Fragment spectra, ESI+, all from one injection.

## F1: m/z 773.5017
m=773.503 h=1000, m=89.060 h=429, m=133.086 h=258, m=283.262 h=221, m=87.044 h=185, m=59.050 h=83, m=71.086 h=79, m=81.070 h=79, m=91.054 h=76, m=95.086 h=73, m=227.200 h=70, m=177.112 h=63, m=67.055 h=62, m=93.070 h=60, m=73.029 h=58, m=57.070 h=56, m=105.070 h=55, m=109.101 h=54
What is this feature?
Ion C39H74NaO13+, likely [M+Na]+ of C39H74O13; structure open. Another ion of the same compound would help confirm this. It comes off at 7.8 min.
Annotated peaks: 57.070: C4H9+ | 59.050: C3H7O+ | 67.055: C5H7+ | 71.086: C5H11+ | 73.029: C3H5O2+ | 81.070: C6H9+ | 87.044: C4H7O2+ | 89.060: C4H9O2+ | 91.054: C7H7+ | 93.070: C7H9+ | 95.086: C7H11+ | 105.070: C8H9+ | 109.101: C8H13+ | 177.112: C8H17O4+ | 227.200: C14H27O2+ | 283.262: C18H35O2+ | 773.503: precursor

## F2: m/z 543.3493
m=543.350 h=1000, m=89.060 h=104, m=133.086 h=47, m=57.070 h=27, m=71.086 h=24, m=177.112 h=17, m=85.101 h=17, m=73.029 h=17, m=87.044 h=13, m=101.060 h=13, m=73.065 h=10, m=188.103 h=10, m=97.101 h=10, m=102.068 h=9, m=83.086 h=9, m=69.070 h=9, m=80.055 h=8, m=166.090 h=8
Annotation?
By mass alone: 101.060 C5H9O2+, 97.101 C7H13+, 89.060 C4H9O2+, 87.044 C4H7O2+, 85.101 C6H13+, 83.086 C6H11+, 73.065 C4H9O+, 73.029 C3H5O2+, 71.086 C5H11+, 69.070 C5H9+, 57.070 C4H9+. Often a marker: 89.060 (polyethylene glycol unit); isomers are possible. It comes off at 7.8 min.

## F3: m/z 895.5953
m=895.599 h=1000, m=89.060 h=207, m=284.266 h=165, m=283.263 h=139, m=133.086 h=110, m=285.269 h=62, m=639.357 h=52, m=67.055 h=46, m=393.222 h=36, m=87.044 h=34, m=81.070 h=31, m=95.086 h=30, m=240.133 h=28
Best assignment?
[M+Na]+ of C44H88O16; a weak lead is CCCCCCCCCCCCCCCC(=O)OCCOCCOCCOCCOCCOCCOCCOCCOCCOCCOCCOCCOCCOCCO or something close to it. Another ion of the same compound would help confirm this. It comes off at 7.8 min.
Annotated peaks: 67.055: C5H7+ | 81.070: C6H9+ | 87.044: C4H7O2+ | 89.060: C4H9O2+ | 95.086: C7H11+ | 283.263: C18H35O2+ | 393.222: C29H29O+ | 639.357: C28H56NaO14+ | 895.599: precursor

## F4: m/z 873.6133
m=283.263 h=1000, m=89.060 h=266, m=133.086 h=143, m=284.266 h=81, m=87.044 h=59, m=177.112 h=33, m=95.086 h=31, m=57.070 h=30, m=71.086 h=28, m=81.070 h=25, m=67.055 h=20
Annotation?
[M+H]+ of C44H88O16; a weak lead is CCCCCCCCCCCCCCCC(=O)OCCOCCOCCOCCOCCOCCOCCOCCOCCOCCOCCOCCOCCOCCO or something close to it. It comes off at 7.8 min.
Candidates for C44H88O16 [M+H]+, with the chance of each: 0.63 CCCCCCCCCCCCCCCC(=O)OCCOCCOCCOCCOCCOCCOCCOCCOCCOCCOCCOCCOCCOCCO | 0.37 other
Annotated peaks: 87.044: C4H7O2+ | 89.060: C4H9O2+ | 283.263: C18H35O2+

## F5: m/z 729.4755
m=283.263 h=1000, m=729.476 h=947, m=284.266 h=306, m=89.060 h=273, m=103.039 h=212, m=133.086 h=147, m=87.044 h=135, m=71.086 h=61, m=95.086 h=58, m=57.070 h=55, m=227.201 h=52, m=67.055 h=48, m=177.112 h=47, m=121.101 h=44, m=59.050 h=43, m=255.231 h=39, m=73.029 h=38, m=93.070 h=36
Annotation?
Ion C37H70NaO12+, likely [M+Na]+ of C37H70O12; structure open. Another ion of the same compound would help confirm this. It comes off at 7.8 min.
Annotated peaks: 57.070: C4H9+ | 59.050: C3H7O+ | 67.055: C5H7+ | 71.086: C5H11+ | 87.044: C4H7O2+ | 89.060: C4H9O2+ | 95.086: C7H11+ | 103.039: C4H7O3+ | 121.101: C9H13+ | 177.112: C8H17O4+ | 227.201: C14H27O2+ | 283.263: C18H35O2+ | 729.476: precursor

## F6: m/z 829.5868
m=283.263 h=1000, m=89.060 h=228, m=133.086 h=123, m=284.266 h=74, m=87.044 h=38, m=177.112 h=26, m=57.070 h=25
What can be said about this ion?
[M+H]+ of C42H84O15; a weak lead is CCCCCCCCCCCCCCCC(=O)OCCOCCOCCOCCOCCOCCOCCOCCOCCOCCOCCOCCOCCO or something close to it. It comes off at 7.8 min.
Candidates for C42H84O15 [M+H]+, with the chance of each: 0.66 CCCCCCCCCCCCCCCC(=O)OCCOCCOCCOCCOCCOCCOCCOCCOCCOCCOCCOCCOCCO | 0.34 other
Annotated peaks: 89.060: C4H9O2+ | 283.263: C18H35O2+

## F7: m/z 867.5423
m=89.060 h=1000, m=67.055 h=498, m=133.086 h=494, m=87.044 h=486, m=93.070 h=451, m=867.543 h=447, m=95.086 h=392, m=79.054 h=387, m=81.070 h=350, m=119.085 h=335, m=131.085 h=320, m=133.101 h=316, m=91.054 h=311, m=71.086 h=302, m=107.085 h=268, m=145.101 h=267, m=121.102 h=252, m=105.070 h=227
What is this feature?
[M+K]+ of C42H84O15; a weak lead is CCCCCCCCCCCCCCCC(=O)OCCOCCOCCOCCOCCOCCOCCOCCOCCOCCOCCOCCOCCO or something close to it. Another ion of the same compound would help confirm this. It comes off at 7.8 min.
Annotated peaks: 67.055: C5H7+ | 71.086: C5H11+ | 79.054: C6H7+ | 81.070: C6H9+ | 87.044: C4H7O2+ | 89.060: C4H9O2+ | 91.054: C7H7+ | 93.070: C7H9+ | 95.086: C7H11+ | 105.070: C8H9+ | 107.085: C8H11+ | 119.085: C9H11+ | 121.102: C9H13+ | 131.085: C10H11+ | 145.101: C11H13+ | 867.543: precursor

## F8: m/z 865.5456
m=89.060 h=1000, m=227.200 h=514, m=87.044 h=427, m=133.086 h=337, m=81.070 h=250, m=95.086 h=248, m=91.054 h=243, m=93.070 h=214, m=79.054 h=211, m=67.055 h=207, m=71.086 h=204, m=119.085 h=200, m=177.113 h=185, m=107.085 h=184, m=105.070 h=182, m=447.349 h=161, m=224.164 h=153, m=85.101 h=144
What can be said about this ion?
Ion C42H82NaO16+, likely [M+Na]+ of C42H82O16; structure open. Class: Carboxylic acids and derivatives. Another ion of the same compound would help confirm this. It comes off at 7.9 min.
Annotated peaks: 67.055: C5H7+ | 71.086: C5H11+ | 79.054: C6H7+ | 81.070: C6H9+ | 85.101: C6H13+ | 87.044: C4H7O2+ | 89.060: C4H9O2+ | 91.054: C7H7+ | 93.070: C7H9+ | 95.086: C7H11+ | 105.070: C8H9+ | 107.085: C8H11+ | 119.085: C9H11+ | 177.113: C8H17O4+ | 227.200: C14H27O2+

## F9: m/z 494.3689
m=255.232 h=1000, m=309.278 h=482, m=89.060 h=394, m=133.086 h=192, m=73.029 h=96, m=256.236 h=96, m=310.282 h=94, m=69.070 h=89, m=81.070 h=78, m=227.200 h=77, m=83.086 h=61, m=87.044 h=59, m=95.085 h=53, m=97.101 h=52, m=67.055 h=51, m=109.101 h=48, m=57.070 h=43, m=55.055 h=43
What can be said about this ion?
By mass alone: 97.101 C7H13+, 95.085 C7H11+, 89.060 C4H9O2+, 87.044 C4H7O2+, 83.086 C6H11+, 81.070 C6H9+, 73.029 C3H5O2+, 69.070 C5H9+, 67.055 C5H7+. Often a marker: 89.060 (polyethylene glycol unit); isomers are possible. It comes off at 7.9 min.

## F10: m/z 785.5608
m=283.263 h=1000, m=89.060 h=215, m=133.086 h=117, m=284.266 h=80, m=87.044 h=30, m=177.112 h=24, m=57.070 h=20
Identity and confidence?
[M+H]+ of C40H80O14; probably CCCCCCCCCCCCCCCC(=O)OCCOCCOCCOCCOCCOCCOCCOCCOCCOCCOCCOCCO or a near isomer. It comes off at 7.9 min.
Candidates for C40H80O14 [M+H]+, with the chance of each: 0.72 CCCCCCCCCCCCCCCC(=O)OCCOCCOCCOCCOCCOCCOCCOCCOCCOCCOCCOCCO | 0.28 other
Annotated peaks: 89.060: C4H9O2+ | 283.263: C18H35O2+

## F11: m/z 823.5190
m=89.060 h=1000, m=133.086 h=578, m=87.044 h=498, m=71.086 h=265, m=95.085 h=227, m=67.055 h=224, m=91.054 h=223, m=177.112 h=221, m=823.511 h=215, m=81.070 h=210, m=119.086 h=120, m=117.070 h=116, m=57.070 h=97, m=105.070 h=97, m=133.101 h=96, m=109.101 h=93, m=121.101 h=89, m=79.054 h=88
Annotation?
By mass alone: 121.101 C9H13+, 119.086 C9H11+, 117.070 C9H9+, 109.101 C8H13+, 105.070 C8H9+, 95.085 C7H11+, 91.054 C7H7+, 89.060 C4H9O2+, 87.044 C4H7O2+, 81.070 C6H9+, 79.054 C6H7+, 71.086 C5H11+, 67.055 C5H7+, 57.070 C4H9+. Often a marker: 91.054 (benzyl or tropylium), 89.060 (polyethylene glycol unit); isomers are possible. It comes off at 7.9 min.

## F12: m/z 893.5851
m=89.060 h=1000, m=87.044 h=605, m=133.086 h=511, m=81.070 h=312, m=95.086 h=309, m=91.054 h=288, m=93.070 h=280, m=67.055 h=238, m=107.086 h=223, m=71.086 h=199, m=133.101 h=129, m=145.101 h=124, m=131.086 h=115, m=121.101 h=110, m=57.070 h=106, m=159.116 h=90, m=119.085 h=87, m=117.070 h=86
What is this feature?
Ion formula probably C44H86NaO16+. Another ion of the same compound would help confirm this. It comes off at 7.9 min.
Annotated peaks: 57.070: C4H9+ | 67.055: C5H7+ | 71.086: C5H11+ | 81.070: C6H9+ | 87.044: C4H7O2+ | 89.060: C4H9O2+ | 91.054: C7H7+ | 93.070: C7H9+ | 95.086: C7H11+ | 107.086: C8H11+ | 117.070: C9H9+ | 119.085: C9H11+ | 121.101: C9H13+ | 131.086: C10H11+ | 145.101: C11H13+ | 159.116: C12H15+

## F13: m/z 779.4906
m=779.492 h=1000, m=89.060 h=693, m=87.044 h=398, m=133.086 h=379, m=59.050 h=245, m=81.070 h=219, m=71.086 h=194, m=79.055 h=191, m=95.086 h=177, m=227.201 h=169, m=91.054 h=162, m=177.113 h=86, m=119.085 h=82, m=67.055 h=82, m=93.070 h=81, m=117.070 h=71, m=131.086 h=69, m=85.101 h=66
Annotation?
By mass alone: 131.086 C10H11+, 119.085 C9H11+, 117.070 C9H9+, 95.086 C7H11+, 93.070 C7H9+, 91.054 C7H7+, 89.060 C4H9O2+, 87.044 C4H7O2+, 85.101 C6H13+, 81.070 C6H9+, 79.055 C6H7+, 71.086 C5H11+, 67.055 C5H7+, 59.050 C3H7O+. Often a marker: 91.054 (benzyl or tropylium), 89.060 (polyethylene glycol unit); isomers are possible. It comes off at 7.9 min.

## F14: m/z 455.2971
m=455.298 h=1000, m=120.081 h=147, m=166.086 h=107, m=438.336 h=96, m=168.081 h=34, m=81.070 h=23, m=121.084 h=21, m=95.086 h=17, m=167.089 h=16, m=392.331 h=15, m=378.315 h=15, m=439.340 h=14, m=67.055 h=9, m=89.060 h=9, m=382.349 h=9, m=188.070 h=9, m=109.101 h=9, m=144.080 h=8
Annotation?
By mass alone: 144.080 C10H10N+, 120.081 C8H10N+, 109.101 C8H13+, 95.086 C7H11+, 89.060 C4H9O2+, 81.070 C6H9+, 67.055 C5H7+. Often a marker: 120.081 (phenylalanine immonium); isomers are possible. It comes off at 7.9 min.

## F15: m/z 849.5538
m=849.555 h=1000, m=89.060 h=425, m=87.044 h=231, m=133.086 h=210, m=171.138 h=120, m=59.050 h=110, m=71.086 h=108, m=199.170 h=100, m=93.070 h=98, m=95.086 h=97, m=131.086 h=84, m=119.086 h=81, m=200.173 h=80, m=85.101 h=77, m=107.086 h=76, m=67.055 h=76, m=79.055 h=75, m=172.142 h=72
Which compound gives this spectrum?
[M+Na]+ of C42H82O15; a weak lead is CCCCCCCCCC(=O)OCCOCCOCCOCCOCCOCCOCCOCCOCCOCCOCCOCCOC(=O)CCCCCCC or something close to it. Another ion of the same compound would help confirm this. It comes off at 7.9 min.
Annotated peaks: 59.050: C3H7O+ | 67.055: C5H7+ | 71.086: C5H11+ | 79.055: C6H7+ | 85.101: C6H13+ | 87.044: C4H7O2+ | 89.060: C4H9O2+ | 93.070: C7H9+ | 95.086: C7H11+ | 107.086: C8H11+ | 119.086: C9H11+ | 131.086: C10H11+ | 171.138: C10H19O2+ | 199.170: C12H23O2+ | 849.555: precursor

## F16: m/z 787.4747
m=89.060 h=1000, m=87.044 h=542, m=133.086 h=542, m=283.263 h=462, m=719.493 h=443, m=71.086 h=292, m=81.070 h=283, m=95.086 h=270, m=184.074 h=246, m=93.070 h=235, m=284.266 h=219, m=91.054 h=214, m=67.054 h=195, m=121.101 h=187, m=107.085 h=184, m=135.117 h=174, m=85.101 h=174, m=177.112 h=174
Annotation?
Ion formula probably C39H63N8O9+. The call may need more than this one scan. It comes off at 7.9 min.
Annotated peaks: 67.054: C5H7+ | 71.086: C5H11+ | 81.070: C6H9+ | 85.101: C6H13+ | 87.044: C4H7O2+ | 91.054: C7H7+ | 93.070: C7H9+ | 95.086: C7H11+ | 107.085: C8H11+ | 121.101: C9H13+ | 135.117: C10H15+ | 283.263: C18H35O2+

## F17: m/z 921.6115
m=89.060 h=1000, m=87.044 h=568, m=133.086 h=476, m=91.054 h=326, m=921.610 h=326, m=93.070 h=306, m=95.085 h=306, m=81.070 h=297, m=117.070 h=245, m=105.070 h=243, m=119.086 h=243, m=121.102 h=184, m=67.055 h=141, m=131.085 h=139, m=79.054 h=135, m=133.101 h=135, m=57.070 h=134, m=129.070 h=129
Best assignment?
[M+Na]+ of C46H90O16; probably CCCCCCCCC=CCCCCCCCC(=O)OCCOCCOCCOCCOCCOCCOCCOCCOCCOCCOCCOCCOCCOCCO or a near isomer. Another ion of the same compound would help confirm this. It comes off at 7.9 min.
Annotated peaks: 57.070: C4H9+ | 67.055: C5H7+ | 79.054: C6H7+ | 81.070: C6H9+ | 87.044: C4H7O2+ | 89.060: C4H9O2+ | 91.054: C7H7+ | 93.070: C7H9+ | 95.085: C7H11+ | 105.070: C8H9+ | 117.070: C9H9+ | 119.086: C9H11+ | 121.102: C9H13+ | 129.070: C10H9+ | 131.085: C10H11+ | 921.610: precursor

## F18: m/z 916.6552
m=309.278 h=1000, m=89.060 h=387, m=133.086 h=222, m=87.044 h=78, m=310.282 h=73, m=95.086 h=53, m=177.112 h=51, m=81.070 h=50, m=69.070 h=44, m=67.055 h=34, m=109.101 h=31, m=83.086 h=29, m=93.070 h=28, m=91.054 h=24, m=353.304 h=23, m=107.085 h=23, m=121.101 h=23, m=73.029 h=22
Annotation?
[M+NH4]+ of C46H90O16; probably CCCCCCCCC=CCCCCCCCC(=O)OCCOCCOCCOCCOCCOCCOCCOCCOCCOCCOCCOCCOCCOCCO or a near isomer. It comes off at 7.9 min.
Candidates for C46H90O16 [M+NH4]+, with the chance of each: 0.73 CCCCCCCCC=CCCCCCCCC(=O)OCCOCCOCCOCCOCCOCCOCCOCCOCCOCCOCCOCCOCCOCCO | 0.27 other
Annotated peaks: 69.070: C5H9+ | 81.070: C6H9+ | 87.044: C4H7O2+ | 89.060: C4H9O2+ | 95.086: C7H11+ | 177.112: C8H17O4+ | 309.278: C20H37O2+

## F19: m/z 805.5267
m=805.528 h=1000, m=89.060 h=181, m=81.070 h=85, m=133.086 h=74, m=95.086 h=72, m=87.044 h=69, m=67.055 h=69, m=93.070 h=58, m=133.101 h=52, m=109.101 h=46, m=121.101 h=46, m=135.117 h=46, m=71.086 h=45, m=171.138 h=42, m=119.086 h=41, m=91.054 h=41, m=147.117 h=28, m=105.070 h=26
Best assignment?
Ion C40H78NaO14+, likely [M+Na]+ of C40H78O14; structure open. Another ion of the same compound would help confirm this. It comes off at 7.9 min.
Annotated peaks: 67.055: C5H7+ | 71.086: C5H11+ | 81.070: C6H9+ | 87.044: C4H7O2+ | 89.060: C4H9O2+ | 91.054: C7H7+ | 93.070: C7H9+ | 95.086: C7H11+ | 105.070: C8H9+ | 109.101: C8H13+ | 119.086: C9H11+ | 121.101: C9H13+ | 135.117: C10H15+ | 147.117: C11H15+ | 171.138: C10H19O2+ | 805.528: precursor

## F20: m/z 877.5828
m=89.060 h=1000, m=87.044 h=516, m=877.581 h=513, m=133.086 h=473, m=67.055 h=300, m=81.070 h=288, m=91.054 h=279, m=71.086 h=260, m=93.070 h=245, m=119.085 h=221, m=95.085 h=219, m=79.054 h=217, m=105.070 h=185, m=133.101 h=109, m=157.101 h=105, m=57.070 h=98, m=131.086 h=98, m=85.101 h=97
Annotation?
Ion formula probably C44H86NaO15+. Another ion of the same compound would help confirm this. It comes off at 8.0 min.
Annotated peaks: 57.070: C4H9+ | 67.055: C5H7+ | 71.086: C5H11+ | 79.054: C6H7+ | 81.070: C6H9+ | 85.101: C6H13+ | 87.044: C4H7O2+ | 89.060: C4H9O2+ | 91.054: C7H7+ | 93.070: C7H9+ | 95.085: C7H11+ | 105.070: C8H9+ | 119.085: C9H11+ | 131.086: C10H11+ | 157.101: C12H13+ | 877.581: precursor

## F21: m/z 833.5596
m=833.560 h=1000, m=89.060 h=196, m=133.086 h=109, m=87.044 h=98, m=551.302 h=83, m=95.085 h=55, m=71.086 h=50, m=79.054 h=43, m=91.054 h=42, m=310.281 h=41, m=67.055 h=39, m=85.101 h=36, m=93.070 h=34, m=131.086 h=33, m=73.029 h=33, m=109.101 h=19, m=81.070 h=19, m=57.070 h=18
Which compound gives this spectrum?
Ion formula probably C42H82NaO14+. Another ion of the same compound would help confirm this. It comes off at 8.0 min.
Annotated peaks: 57.070: C4H9+ | 67.055: C5H7+ | 71.086: C5H11+ | 73.029: C3H5O2+ | 79.054: C6H7+ | 81.070: C6H9+ | 85.101: C6H13+ | 87.044: C4H7O2+ | 89.060: C4H9O2+ | 91.054: C7H7+ | 93.070: C7H9+ | 95.085: C7H11+ | 109.101: C8H13+ | 131.086: C10H11+ | 551.302: C24H48NaO12+ | 833.560: precursor

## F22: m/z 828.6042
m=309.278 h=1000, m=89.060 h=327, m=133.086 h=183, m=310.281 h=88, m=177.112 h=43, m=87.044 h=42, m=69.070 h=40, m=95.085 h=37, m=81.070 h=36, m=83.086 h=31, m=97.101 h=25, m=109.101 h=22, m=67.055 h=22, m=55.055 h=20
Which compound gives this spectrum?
[M+NH4]+ of C42H82O14; a weak lead is CCCCCCCCC=CCCCCCCCC(=O)OCCOCCOCCOCCOCCOCCOCCOCCOCCOCCOCCOCCO or something close to it. It comes off at 8.0 min.
Candidates for C42H82O14 [M+NH4]+, with the chance of each: 0.69 CCCCCCCCC=CCCCCCCCC(=O)OCCOCCOCCOCCOCCOCCOCCOCCOCCOCCOCCOCCO | 0.31 other
Annotated peaks: 87.044: C4H7O2+ | 89.060: C4H9O2+ | 177.112: C8H17O4+ | 309.278: C20H37O2+

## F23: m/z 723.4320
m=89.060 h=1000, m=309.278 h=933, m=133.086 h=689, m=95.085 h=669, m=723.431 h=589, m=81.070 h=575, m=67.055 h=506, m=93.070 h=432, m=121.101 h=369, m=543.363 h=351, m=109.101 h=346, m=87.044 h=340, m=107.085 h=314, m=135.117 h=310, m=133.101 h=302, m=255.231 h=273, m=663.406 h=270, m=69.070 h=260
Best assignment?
Ion formula probably C39H63O12+. This scan alone may not settle the call. It comes off at 8.0 min.
Annotated peaks: 67.055: C5H7+ | 69.070: C5H9+ | 81.070: C6H9+ | 87.044: C4H7O2+ | 89.060: C4H9O2+ | 93.070: C7H9+ | 95.085: C7H11+ | 107.085: C8H11+ | 109.101: C8H13+ | 121.101: C9H13+ | 135.117: C10H15+ | 255.231: C16H31O2+ | 309.278: C20H37O2+ | 723.431: precursor

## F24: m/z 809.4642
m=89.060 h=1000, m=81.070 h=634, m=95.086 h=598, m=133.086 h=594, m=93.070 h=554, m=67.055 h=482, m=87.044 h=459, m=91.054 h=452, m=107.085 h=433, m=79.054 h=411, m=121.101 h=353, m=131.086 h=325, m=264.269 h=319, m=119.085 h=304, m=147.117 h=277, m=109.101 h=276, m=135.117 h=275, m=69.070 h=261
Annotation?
By mass alone: 147.117 C11H15+, 135.117 C10H15+, 131.086 C10H11+, 121.101 C9H13+, 119.085 C9H11+, 109.101 C8H13+, 107.085 C8H11+, 95.086 C7H11+, 93.070 C7H9+, 91.054 C7H7+, 89.060 C4H9O2+, 87.044 C4H7O2+, 81.070 C6H9+, 79.054 C6H7+, 69.070 C5H9+, 67.055 C5H7+. Often a marker: 91.054 (benzyl or tropylium), 89.060 (polyethylene glycol unit); isomers are possible. It comes off at 8.0 min.

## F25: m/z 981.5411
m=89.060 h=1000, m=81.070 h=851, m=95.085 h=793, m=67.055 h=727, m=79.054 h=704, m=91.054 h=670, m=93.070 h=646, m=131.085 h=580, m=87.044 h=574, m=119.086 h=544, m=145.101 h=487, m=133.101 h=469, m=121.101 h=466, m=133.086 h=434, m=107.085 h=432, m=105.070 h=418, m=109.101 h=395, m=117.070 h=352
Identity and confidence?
By mass alone: 145.101 C11H13+, 131.085 C10H11+, 121.101 C9H13+, 119.086 C9H11+, 117.070 C9H9+, 109.101 C8H13+, 107.085 C8H11+, 105.070 C8H9+, 95.085 C7H11+, 93.070 C7H9+, 91.054 C7H7+, 89.060 C4H9O2+, 87.044 C4H7O2+, 81.070 C6H9+, 79.054 C6H7+, 67.055 C5H7+. Often a marker: 91.054 (benzyl or tropylium), 89.060 (polyethylene glycol unit); isomers are possible. It comes off at 8.0 min.

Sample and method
Species: Homo sapiens
Acquired on: Q Exactive
Study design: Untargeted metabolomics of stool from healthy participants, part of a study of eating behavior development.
Material: stool
Extract: ethanol-water (9:1)
Method: C18 RP-UHPLC, Q Exactive, positive mode
Clinical group: healthy
Title: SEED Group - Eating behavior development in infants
Tags: Metabolomics
